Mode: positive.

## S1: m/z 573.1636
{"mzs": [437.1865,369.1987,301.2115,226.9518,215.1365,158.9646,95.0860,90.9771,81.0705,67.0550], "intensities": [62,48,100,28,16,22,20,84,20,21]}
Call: Small ions: 95.0860 C7H11+, 81.0705 C6H9+, 67.0550 C5H7+. Elutes at 10.4 min. CE 40.

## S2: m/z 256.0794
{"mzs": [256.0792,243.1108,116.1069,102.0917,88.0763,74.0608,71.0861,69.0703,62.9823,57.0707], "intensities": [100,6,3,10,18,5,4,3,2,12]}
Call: Small ions: 102.0917 C5H12NO+, 88.0763 C4H10NO+, 74.0608 C3H8NO+, 71.0861 C5H11+, 69.0703 C5H9+, 57.0707 C4H9+. Candidate ion formulas, none certain: C9H15NNaO6+, score 0.37; C15H14NOS+, score 0.23. The spectrum may be mixed. Elutes at 10.3 min. CE 40.

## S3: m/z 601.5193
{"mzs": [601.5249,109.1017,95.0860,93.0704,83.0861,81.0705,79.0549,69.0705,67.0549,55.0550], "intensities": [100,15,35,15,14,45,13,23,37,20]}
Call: Candidate ion formulas, none certain: C39H69O4+, score 0.91. The first would be C39H68O4 as [M+H]+. If C39H69O4+: assigned ions: 109.1017 C8H13+, 95.0860 C7H11+, 93.0704 C7H9+, 83.0861 C6H11+, 81.0705 C6H9+, 79.0549 C6H7+, 69.0705 C5H9+, 67.0549 C5H7+, 55.0550 C4H7+. The spectrum may be mixed. Elutes at 10.3 min. CE 40.

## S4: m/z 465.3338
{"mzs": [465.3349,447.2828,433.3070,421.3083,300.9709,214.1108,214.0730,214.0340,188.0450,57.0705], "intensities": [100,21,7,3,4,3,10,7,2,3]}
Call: The ion is C29H46NaO3+. This ion alone may not settle the call. The spectrum may be mixed. Elutes at 10.4 min. CE 40.

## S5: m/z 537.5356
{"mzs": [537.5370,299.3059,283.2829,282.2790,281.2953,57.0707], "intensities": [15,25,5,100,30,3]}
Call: [M+H]+ of C34H68N2O2; a weak lead is N-[2-(hexadecanoylamino)ethyl]hexadecanamide, CCCCCCCCCCCCCCCC(=O)NCCNC(=O)CCCCCCCCCCCCCCC or something close to it. Likely class: Fatty Acyls. Elutes at 10.4 min. CE 40.
Ranked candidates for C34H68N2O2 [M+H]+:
- N-[2-(hexadecanoylamino)ethyl]hexadecanamide, CCCCCCCCCCCCCCCC(=O)NCCNC(=O)CCCCCCCCCCCCCCC, p=0.68
- none of these, p=0.32
Assigned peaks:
- 281.2953: C18H37N2+
- 282.2790: C18H36NO+
- 299.3059: C18H39N2O+
- 537.5370: C34H69N2O2+ precursor

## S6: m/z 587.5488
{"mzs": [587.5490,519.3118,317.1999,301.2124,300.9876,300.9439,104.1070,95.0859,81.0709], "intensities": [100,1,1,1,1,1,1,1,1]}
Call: The ion is C36H72N2NaO2+. This ion alone may not settle the call. Elutes at 10.4 min. CE 40.

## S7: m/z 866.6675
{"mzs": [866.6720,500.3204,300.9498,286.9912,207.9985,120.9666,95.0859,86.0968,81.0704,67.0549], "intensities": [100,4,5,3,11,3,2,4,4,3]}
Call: Small ions: 95.0859 C7H11+, 86.0968 C5H12N+, 81.0704 C6H9+, 67.0549 C5H7+. Elutes at 10.3 min. CE 40.

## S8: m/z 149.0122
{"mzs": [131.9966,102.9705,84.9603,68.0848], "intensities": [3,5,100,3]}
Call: Likely inorganic or metal-containing ion. Elutes at 10.4 min. CE 40.

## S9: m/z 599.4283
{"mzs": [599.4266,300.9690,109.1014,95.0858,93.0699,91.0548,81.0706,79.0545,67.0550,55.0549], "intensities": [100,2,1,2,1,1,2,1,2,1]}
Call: [M+Na]+ of C35H60O6; a weak lead is Daucosterol, CCC(CCC(C)C1CCC2C3CC=C4CC(OC5OC(CO)C(O)C(O)C5O)CCC4(C)C3CCC12C)C(C)C or something close to it. A better scan would help confirm this. Elutes at 10.3 min. CE 40.
Ranked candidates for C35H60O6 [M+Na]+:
- Daucosterol, CCC(CCC(C)C1CCC2C3CC=C4CC(OC5OC(CO)C(O)C(O)C5O)CCC4(C)C3CCC12C)C(C)C, p=0.22
- CCC(CCC(C)C1CCC2C3CC=C4C(OC5OC(CO)C(O)C(O)C5O)CCCC4(C)C3CCC12C)C(C)C, p=0.03
- none of these, p=0.75
Assigned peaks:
- 55.0549: C4H7+
- 67.0550: C5H7+
- 79.0545: C6H7+
- 81.0706: C6H9+
- 91.0548: C7H7+
- 93.0699: C7H9+
- 95.0858: C7H11+
- 109.1014: C8H13+
- 599.4266: C35H60NaO6+ precursor

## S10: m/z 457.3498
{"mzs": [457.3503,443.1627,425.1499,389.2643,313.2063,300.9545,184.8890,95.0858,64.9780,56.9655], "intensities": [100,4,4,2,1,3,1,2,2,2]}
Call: Small ions: 95.0858 C7H11+. Elutes at 10.3 min. CE 40.

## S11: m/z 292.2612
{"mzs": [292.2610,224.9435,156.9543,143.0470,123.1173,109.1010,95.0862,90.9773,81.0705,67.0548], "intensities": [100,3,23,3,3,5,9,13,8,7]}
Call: The ion is C17H35NNaO+. This ion alone may not settle the call. Elutes at 10.4 min. CE 40.

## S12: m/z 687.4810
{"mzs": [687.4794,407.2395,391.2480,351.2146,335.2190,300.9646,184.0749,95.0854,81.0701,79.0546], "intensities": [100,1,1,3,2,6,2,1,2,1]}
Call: Small ions: 95.0854 C7H11+, 81.0701 C6H9+, 79.0546 C6H7+. Elutes at 10.4 min. CE 40.

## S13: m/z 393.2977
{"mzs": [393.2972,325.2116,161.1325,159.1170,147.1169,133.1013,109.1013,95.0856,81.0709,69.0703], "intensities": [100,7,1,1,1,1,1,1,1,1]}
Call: Ion C22H42NaO4+, likely [M+Na]+ of C22H42O4; structure open. Likely class: Fatty Acyls. A better scan would help confirm this. Elutes at 10.4 min. CE 40.
Ranked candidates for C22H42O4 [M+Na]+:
- Dioctyl adipate, CCCCCCCCOC(=O)CCCCC(=O)OCCCCCCCC, p=0.18
- Di(2-ethylhexyl) adipate, CCCCC(CC)COC(=O)CCCCC(=O)OCC(CC)CCCC, p=0.05
- bis(6-methylheptyl) hexanedioate, CC(C)CCCCCOC(=O)CCCCC(=O)OCCCCCC(C)C, p=0.03
- none of these, p=0.74
Assigned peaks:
- 69.0703: C5H9+
- 81.0709: C6H9+
- 95.0856: C7H11+
- 109.1013: C8H13+
- 133.1013: C10H13+
- 147.1169: C11H15+
- 159.1170: C12H15+
- 161.1325: C12H17+
- 393.2972: C22H42NaO4+ precursor

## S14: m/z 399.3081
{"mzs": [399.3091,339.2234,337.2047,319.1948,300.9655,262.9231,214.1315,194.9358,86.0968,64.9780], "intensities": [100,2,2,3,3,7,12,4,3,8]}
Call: Small ions: 86.0968 C5H12N+. Elutes at 10.3 min. CE 40.

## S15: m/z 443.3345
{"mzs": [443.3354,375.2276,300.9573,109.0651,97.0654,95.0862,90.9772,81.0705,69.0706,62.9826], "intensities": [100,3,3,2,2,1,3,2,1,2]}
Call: Small ions: 109.0651 C7H9O+, 97.0654 C6H9O+, 95.0862 C7H11+, 81.0705 C6H9+, 69.0706 C5H9+. Elutes at 10.3 min. CE 40.

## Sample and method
Sample origin: Triticum aestivum
Mass spectrometer: Thermo Q Exactive HF-X Orbitrap
Material: grain
Method: positive polarity, C18
Extract: 80% methanol
Strain: Zhoumai 22
Sample: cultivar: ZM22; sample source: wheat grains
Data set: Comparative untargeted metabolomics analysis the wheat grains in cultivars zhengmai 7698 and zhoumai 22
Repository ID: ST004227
